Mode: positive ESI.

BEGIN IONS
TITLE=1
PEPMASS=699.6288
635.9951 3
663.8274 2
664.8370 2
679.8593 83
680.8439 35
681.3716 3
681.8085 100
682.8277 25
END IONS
Likely inorganic or metal-containing ion. Confidence 0.65. tR 5.1 min.

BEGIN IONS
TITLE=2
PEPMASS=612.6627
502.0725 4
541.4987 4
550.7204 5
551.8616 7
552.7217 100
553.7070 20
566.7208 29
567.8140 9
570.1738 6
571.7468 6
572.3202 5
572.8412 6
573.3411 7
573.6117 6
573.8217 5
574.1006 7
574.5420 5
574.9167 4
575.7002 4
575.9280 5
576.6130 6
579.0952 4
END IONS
Likely inorganic or metal-containing ion. Confidence 0.65. tR 18.8 min.

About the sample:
Source: Fungi
MS platform: amaZon X
Preparation in this study: Crude extracts of fungal strains in pure culture analysed by UPLC-ESI-MS/MS on an amaZon X ion trap.
Study design: Crude extracts of many fungal strains isolated from plant root endosphere were profiled by UPLC-ESI-MS/MS for chemotaxonomy. Each run is a different strain in pure culture.
Material: crude extract of pure fungal culture
Setting: root endosphere isolate
Method: UPLC-ESI-MS/MS, amaZon X
Study: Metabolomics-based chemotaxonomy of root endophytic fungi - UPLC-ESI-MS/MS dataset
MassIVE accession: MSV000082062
